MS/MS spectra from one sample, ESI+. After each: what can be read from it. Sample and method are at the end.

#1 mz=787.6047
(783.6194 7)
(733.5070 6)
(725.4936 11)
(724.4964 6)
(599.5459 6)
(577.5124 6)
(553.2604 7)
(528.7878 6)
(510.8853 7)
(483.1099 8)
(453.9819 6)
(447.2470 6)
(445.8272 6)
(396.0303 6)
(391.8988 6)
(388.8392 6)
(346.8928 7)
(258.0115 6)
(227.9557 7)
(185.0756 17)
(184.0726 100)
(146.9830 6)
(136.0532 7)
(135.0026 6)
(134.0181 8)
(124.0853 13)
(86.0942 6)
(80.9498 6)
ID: Tentative composition C44H85NO8P+. What was isolated is the M+1 isotope of that ion. It comes off at 11.2 min.

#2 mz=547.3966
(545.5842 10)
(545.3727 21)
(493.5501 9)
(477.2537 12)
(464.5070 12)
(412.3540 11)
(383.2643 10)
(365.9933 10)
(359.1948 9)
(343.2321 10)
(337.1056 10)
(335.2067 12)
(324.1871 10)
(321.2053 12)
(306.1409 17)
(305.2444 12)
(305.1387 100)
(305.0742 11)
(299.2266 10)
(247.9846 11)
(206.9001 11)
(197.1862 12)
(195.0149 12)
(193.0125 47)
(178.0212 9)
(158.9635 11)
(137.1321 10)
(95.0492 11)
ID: Tentative composition C33H55O6+. It comes off at 11.8 min.
Structure candidates for C33H54O6 [M+H]+, most likely first: Tris(2-ethylhexyl)trimellitate, CCCCC(CC)COC(=O)c1ccc(C(=O)OCC(CC)CCCC)c(C(=O)OCC(CC)CCCC)c1 0.21; trioctyl benzene-1,2,4-tricarboxylate, CCCCCCCCOC(=O)c1ccc(C(=O)OCCCCCCCC)c(C(=O)OCCCCCCCC)c1 0.15; tris(6-methylheptyl) benzene-1,2,4-tricarboxylate, CC(C)CCCCCOC(=O)c1ccc(C(=O)OCCCCCC(C)C)c(C(=O)OCCCCCC(C)C)c1 0.05; not listed 0.59
Peaks: 321.2053 = C19H29O4+; 305.1387 = C17H21O5+; 193.0125 = C9H5O5+; 137.1321 = C10H17+; 95.0492 = C6H7O+

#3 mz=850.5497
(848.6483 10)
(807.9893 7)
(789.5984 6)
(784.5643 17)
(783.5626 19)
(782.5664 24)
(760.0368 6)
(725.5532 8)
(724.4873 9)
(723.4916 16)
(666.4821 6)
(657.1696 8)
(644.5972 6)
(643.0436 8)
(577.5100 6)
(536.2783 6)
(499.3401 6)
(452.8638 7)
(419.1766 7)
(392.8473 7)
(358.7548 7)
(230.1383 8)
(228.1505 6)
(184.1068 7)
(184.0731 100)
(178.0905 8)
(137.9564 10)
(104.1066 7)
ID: By mass alone: 104.1066 C5H14NO+. No formula scored well. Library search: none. It comes off at 9.8 min.

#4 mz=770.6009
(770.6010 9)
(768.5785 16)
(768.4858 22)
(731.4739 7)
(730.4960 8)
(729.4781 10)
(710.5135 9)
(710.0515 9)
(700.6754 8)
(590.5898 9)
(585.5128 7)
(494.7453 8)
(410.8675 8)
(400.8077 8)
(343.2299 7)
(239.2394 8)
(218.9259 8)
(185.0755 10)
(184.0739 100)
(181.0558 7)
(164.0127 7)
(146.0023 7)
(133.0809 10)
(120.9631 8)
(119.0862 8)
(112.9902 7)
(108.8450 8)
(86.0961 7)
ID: Tentatively the lipid PC O-36:3 (C44H84NO7P, [M+H]+). It comes off at 10.4 min.
Peaks: 770.6010 = C44H85NO7P+ precursor; 590.5898 = C39H76NO2+; 119.0862 = C9H11+; 86.0961 = C5H12N+

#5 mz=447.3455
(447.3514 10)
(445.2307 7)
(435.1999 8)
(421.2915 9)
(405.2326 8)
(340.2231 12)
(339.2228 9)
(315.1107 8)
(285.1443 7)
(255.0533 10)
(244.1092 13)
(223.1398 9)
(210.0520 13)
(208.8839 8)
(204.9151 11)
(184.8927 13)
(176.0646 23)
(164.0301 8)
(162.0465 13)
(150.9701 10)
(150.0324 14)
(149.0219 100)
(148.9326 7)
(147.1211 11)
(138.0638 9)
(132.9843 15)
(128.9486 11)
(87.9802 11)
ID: Tentative composition C28H47O4+. It comes off at 10.8 min.

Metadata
Species: Homo sapiens
MS platform: maXis
Preparation in this study: Sputum thawed, extracted with ethyl acetate/methanol or ethanol, diluted in methanol with ampicillin standard; UPLC Kinetex C18 column, 0.1% formic acid water/acetonitrile gradient, Bruker maXis impact qTOF.
Material: sputum
Method: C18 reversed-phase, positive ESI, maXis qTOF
Project: Cross Sectional CF Sputum Samples
Repository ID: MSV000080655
